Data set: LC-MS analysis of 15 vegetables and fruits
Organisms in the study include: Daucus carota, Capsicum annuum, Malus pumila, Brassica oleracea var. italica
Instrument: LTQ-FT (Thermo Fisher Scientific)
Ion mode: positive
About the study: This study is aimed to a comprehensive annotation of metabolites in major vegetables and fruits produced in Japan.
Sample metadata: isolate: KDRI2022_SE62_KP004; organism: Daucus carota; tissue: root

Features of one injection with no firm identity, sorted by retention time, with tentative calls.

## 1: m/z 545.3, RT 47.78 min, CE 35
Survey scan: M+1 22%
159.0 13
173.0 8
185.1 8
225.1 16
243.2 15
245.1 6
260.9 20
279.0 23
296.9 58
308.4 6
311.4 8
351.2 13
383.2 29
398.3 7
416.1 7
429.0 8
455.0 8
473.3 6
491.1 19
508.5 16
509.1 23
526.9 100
Tentative composition C26H41O12+. The call may need more than this one scan.

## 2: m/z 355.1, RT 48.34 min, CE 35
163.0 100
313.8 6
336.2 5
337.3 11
[M+H]+ of C16H18O9; a weak lead is Chlorogenic Acid, O=C(C=Cc1ccc(O)c(O)c1)OC1CC(O)(C(=O)O)CC(O)C1O or something close to it. The call may need more than this one scan. (p = 0.58).
Structure candidates for C16H18O9 [M+H]+, most likely first: 0.38 Chlorogenic Acid, O=C(C=Cc1ccc(O)c(O)c1)OC1CC(O)(C(=O)O)CC(O)C1O; 0.09 Cryptochlorogenic acid, O=C(C=Cc1ccc(O)c(O)c1)OC1C(O)CC(O)(C(=O)O)CC1O; 0.07 1-Caffeoylquinic acid, O=C(C=Cc1ccc(O)c(O)c1)OC1(C(=O)O)CC(O)C(O)C(O)C1; 0.03 O=C(C=Cc1ccc(O)c(O)c1)OC1CC(O)C(C(=O)O)C(O)C1O; 0.03 O=C(C=Cc1ccc(O)c(O)c1)OC(=O)C1(O)CC(O)C(O)C(O)C1; 0.40 other

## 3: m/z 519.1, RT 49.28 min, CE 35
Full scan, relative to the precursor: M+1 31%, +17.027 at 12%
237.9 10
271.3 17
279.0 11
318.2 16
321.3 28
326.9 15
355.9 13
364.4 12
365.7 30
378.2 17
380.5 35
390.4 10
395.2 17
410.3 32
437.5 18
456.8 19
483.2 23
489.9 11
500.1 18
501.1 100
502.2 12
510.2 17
Tentative composition C25H27O12+. The call may need more than this one scan.

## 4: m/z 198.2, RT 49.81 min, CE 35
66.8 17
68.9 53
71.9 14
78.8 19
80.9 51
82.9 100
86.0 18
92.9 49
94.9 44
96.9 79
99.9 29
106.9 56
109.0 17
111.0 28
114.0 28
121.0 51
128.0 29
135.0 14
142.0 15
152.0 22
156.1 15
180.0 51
Tentative composition C12H24NO+. The call may need more than this one scan.

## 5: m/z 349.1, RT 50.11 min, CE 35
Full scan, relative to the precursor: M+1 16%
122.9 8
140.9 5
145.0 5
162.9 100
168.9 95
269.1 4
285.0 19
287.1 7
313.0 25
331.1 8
Tentative composition C10H14N4O8P+. The call may need more than this one scan.

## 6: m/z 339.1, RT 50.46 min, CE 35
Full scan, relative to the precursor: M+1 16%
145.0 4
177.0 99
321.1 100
Tentative composition C16H19O8+. The call may need more than this one scan.

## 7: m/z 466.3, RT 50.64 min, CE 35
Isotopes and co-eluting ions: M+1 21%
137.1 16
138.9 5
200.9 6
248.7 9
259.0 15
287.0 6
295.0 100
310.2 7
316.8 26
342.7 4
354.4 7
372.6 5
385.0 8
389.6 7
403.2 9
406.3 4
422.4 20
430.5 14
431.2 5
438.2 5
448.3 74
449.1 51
Tentative composition C21H40NO10+. The call may need more than this one scan.

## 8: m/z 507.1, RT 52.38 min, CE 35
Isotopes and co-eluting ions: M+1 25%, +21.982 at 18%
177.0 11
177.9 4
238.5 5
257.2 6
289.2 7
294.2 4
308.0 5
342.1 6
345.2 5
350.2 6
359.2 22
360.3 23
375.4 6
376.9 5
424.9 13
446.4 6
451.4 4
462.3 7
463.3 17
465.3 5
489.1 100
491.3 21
Tentative composition C24H27O12+. The call may need more than this one scan.
